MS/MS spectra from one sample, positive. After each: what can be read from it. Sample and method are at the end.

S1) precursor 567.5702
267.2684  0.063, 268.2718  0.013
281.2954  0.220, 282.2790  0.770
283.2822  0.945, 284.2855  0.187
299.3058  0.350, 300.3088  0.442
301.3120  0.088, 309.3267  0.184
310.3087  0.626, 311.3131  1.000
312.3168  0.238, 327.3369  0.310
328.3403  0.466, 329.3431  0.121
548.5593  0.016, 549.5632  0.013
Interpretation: The ion is C36H73N2O2+. What was isolated is the M+2 isotope of that ion. Eluted at 3618 s.

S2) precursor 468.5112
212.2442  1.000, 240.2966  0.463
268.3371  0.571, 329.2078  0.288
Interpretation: Best ion formula, uncertain: C31H66NO+. This scan alone may not settle the call. Eluted at 3599 s.

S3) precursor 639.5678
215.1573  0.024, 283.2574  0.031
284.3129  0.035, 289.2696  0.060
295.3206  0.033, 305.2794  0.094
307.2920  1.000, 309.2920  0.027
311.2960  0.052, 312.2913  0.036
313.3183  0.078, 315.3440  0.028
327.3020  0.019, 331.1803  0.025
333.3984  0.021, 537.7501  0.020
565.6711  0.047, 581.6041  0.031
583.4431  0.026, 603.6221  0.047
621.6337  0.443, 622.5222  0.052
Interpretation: Best ion formula, uncertain: C43H75O3+. This scan alone may not settle the call. Much of the strong signal is not assigned to this ion. Eluted at 3612 s.

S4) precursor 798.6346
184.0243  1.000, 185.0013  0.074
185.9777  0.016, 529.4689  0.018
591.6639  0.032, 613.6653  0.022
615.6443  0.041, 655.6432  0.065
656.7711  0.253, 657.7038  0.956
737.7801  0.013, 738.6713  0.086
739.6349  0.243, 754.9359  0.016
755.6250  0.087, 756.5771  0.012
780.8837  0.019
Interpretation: Best ion formula, uncertain: C46H89NO7P+. This scan alone may not settle the call. Eluted at 3559 s.

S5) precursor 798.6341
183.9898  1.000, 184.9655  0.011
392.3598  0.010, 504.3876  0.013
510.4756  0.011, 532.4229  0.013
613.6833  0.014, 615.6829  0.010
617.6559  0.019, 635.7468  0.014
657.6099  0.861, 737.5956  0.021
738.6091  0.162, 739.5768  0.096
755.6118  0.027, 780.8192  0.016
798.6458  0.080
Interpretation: Best ion formula, uncertain: C46H89NO7P+. This scan alone may not settle the call. Eluted at 3621 s.

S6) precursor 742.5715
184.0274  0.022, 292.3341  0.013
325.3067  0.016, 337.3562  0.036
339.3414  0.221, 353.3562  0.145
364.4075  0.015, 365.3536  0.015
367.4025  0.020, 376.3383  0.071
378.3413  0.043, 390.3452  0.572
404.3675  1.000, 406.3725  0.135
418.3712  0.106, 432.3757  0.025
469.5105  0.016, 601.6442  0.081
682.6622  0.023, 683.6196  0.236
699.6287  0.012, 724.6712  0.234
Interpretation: Best ion formula, uncertain: C42H81NO7P+. This scan alone may not settle the call. Much of the strong signal is not assigned to this ion. Eluted at 3562 s.

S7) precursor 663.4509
439.2029  0.135 (C26H32O4P+), 495.2652  1.000 (C30H40O4P+ (loss of C12H24))
551.3276  0.736 (C34H48O4P+ (loss of C8H16)), 607.3901  0.199 (C38H56O4P+ (loss of C4H8))
663.4531  0.018 (C42H64O4P+ (precursor))
Interpretation: [M+H]+ of C42H63O4P; probably Tris(2,4-di-tert-butylphenyl)phosphate, CC(C)(C)c1ccc(OP(=O)(Oc2ccc(C(C)(C)C)cc2C(C)(C)C)Oc2ccc(C(C)(C)C)cc2C(C)(C)C)c(C(C)(C)C)c1 or a near isomer. Eluted at 3584 s.
Candidates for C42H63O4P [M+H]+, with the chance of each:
  Tris(2,4-di-tert-butylphenyl)phosphate, CC(C)(C)c1ccc(OP(=O)(Oc2ccc(C(C)(C)C)cc2C(C)(C)C)Oc2ccc(C(C)(C)C)cc2C(C)(C)C)c(C(C)(C)C)c1 (40%)
  tris(3,5-ditert-butylphenyl) phosphate, CC(C)(C)c1cc(OP(=O)(Oc2cc(C(C)(C)C)cc(C(C)(C)C)c2)Oc2cc(C(C)(C)C)cc(C(C)(C)C)c2)cc(C(C)(C)C)c1 (4%)
  not listed (56%)

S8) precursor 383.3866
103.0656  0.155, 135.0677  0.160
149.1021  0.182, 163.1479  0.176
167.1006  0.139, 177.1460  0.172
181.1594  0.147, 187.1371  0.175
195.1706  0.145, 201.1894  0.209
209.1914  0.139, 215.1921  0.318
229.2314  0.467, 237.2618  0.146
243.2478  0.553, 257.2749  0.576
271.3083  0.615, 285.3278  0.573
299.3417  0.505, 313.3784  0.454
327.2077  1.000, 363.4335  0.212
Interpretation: Best ion formula, uncertain: C25H51O2+. This scan alone may not settle the call. Much of the strong signal is not assigned to this ion. Eluted at 3582 s.

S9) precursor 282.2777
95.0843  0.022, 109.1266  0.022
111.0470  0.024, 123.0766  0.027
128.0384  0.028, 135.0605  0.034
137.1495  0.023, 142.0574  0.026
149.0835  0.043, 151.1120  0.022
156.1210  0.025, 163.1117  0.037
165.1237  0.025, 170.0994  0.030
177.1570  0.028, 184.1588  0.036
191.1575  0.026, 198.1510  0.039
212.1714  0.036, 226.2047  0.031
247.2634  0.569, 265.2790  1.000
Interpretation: The ion is C18H36NO+. This scan alone may not settle the call. Eluted at 3617 s.

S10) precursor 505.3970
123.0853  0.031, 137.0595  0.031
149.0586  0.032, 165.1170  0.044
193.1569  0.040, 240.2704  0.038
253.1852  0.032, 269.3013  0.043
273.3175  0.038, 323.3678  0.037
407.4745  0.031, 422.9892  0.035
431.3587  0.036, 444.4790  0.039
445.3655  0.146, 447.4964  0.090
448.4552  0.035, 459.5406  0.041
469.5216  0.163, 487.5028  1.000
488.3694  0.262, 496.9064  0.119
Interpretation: Best ion formula, uncertain: C30H53N2O4+. This scan alone may not settle the call. Eluted at 3597 s.

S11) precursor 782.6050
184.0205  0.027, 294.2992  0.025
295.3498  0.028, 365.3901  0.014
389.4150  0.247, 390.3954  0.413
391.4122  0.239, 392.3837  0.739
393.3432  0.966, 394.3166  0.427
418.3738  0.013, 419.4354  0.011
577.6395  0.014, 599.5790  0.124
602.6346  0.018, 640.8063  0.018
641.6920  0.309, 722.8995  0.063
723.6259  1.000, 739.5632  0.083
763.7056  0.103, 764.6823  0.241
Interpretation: Best ion formula, uncertain: C45H85NO7P+. This scan alone may not settle the call. Much of the strong signal is not assigned to this ion. Eluted at 3604 s.

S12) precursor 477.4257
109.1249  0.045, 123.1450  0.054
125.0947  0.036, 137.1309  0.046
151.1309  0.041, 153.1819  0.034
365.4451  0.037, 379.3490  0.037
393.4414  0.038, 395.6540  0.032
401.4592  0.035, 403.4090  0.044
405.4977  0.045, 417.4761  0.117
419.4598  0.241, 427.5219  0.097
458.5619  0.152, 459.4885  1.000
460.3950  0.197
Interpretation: Best ion formula, uncertain: C29H58NaO3+. Another ion of the same compound would help confirm this. Eluted at 3585 s.

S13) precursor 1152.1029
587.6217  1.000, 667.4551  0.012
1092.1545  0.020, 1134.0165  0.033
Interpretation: Best ion formula, uncertain: C72H144N4NaO4+. Another ion of the same compound would help confirm this. Much of the strong signal is not assigned to this ion. Eluted at 3623 s.

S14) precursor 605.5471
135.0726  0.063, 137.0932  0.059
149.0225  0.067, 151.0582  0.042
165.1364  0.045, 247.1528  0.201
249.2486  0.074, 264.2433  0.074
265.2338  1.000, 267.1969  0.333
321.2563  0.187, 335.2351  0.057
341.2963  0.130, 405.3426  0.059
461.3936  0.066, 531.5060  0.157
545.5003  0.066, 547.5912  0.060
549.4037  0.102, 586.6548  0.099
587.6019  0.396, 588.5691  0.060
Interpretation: Best ion formula, uncertain: C39H73O4+. This scan alone may not settle the call. Eluted at 3602 s.

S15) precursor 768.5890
95.0853  0.059 (C7H11+), 97.1009  0.043 (C7H13+)
109.1009  0.049 (C8H13+), 120.9660  0.126
146.9818  0.568, 164.0083  0.263
184.0732  1.000 (C5H15NO4P+), 307.2993  0.070 (C21H39O+)
337.2732  0.080 (C21H37O3+), 341.3044  0.116 (C21H41O3+)
363.2887  0.131 (C23H39O3+), 379.3202  0.393 (C24H43O3+)
390.2765  0.064 (C20H41NO4P+), 391.3203  0.050 (C25H43O3+)
563.5391  0.424 (C37H71O3+), 585.5228  0.200 (C39H69O3+ (loss of C5H14NO4P))
605.5497  0.268 (C39H73O4+ (loss of C5H10NO3P)), 627.5298  0.393
670.4741  0.119, 709.5131  0.867 (C41H74O7P+ (loss of C3H9N))
725.5079  0.063, 768.5905  0.140 (C44H83NO7P+ (precursor))
Interpretation: Tentatively the lipid PC 36:2 (C44H84NO8P, [M+H-H2O]+). This scan alone may not settle the call. Eluted at 3602 s.

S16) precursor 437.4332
95.0852  0.217 (C7H11+), 97.1009  0.155 (C7H13+)
103.0751  0.046 (C5H11O2+), 109.1010  0.164 (C8H13+)
111.1166  0.104 (C8H15+), 121.1011  0.042 (C9H13+)
123.1167  0.110 (C9H15+), 125.0960  0.046 (C8H13O+)
125.1324  0.039 (C9H17+), 135.1167  0.052 (C10H15+)
137.1324  0.063 (C10H17+), 139.1117  0.056 (C9H15O+)
149.1324  0.053 (C11H17+), 153.1273  0.048 (C10H17O+)
163.1480  0.040 (C12H19+), 167.1429  0.044 (C11H19O+)
181.1587  0.032, 243.2317  0.032
365.3779  0.035 (C25H49O+ (loss of C4H8O)), 383.3882  0.810 (C25H51O2+ (loss of C4H6))
384.3914  0.083, 437.4347  1.000 (C29H57O2+ (precursor))
Interpretation: Best ion formula, uncertain: C29H57O2+. Another ion of the same compound would help confirm this. Eluted at 3579 s.

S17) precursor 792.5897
93.0695  0.020, 95.0852  0.024
107.0853  0.019, 109.1009  0.019
119.0853  0.025, 121.1011  0.024
131.0854  0.020, 133.1011  0.022
146.9818  0.019, 184.0731  0.458 (C5H15NO4P+)
185.0769  0.074, 186.0776  0.065
203.1791  0.021, 308.3309  0.036
361.2734  0.183 (C23H37O3+), 387.2890  1.000 (C25H39O3+)
406.3076  0.184 (C21H45NO4P+), 432.3232  0.051 (C23H47NO4P+)
607.5567  0.091, 651.5291  0.040
668.5943  0.021, 733.5135  0.055 (C43H74O7P+ (loss of C3H9N))
Interpretation: Best ion formula, uncertain: C46H83NO7P+. Class: Glycerophospholipids. Eluted at 3593 s.

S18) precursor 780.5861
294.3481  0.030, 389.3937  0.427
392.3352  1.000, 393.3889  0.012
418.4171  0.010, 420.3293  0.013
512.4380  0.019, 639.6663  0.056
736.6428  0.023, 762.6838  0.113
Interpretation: The ion is C45H83NO7P+. This scan alone may not settle the call. Eluted at 3630 s.

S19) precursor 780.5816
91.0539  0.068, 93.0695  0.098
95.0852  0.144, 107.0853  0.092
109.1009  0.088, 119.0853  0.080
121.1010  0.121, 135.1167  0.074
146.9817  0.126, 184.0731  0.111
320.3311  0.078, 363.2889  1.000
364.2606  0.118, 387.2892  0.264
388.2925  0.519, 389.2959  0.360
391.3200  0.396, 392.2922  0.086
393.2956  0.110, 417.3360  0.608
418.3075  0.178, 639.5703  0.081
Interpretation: By mass alone: 135.1167 C10H15+, 121.1010 C9H13+, 119.0853 C9H11+, 109.1009 C8H13+, 107.0853 C8H11+, 95.0852 C7H11+, 93.0695 C7H9+, 91.0539 C7H7+. No formula scored well. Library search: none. Eluted at 3568 s.

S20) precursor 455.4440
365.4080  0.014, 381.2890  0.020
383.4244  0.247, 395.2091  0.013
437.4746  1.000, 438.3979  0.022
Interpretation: Best ion formula, uncertain: C29H59O3+. This scan alone may not settle the call. Much of the strong signal is not assigned to this ion. Eluted at 3586 s.

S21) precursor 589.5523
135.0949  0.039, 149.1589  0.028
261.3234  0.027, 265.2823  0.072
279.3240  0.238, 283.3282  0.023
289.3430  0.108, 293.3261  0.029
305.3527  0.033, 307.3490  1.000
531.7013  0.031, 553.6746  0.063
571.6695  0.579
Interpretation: The ion is C39H73O3+. This scan alone may not settle the call. Eluted at 3627 s.

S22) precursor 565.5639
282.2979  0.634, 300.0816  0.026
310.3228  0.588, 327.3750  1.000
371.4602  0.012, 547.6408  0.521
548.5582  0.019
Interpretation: The ion is C36H73N2O2+. This scan alone may not settle the call. Eluted at 3609 s.

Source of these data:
Source: Homo sapiens
MS platform: LTQ Orbitrap Velos
Preparation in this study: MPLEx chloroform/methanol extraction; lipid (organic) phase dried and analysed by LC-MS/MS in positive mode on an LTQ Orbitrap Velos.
Time: 7 hours
Treatment: icMERS-CoV infection
Material: Calu-3 2B4 cells
Method: lipidomics, positive mode
Title: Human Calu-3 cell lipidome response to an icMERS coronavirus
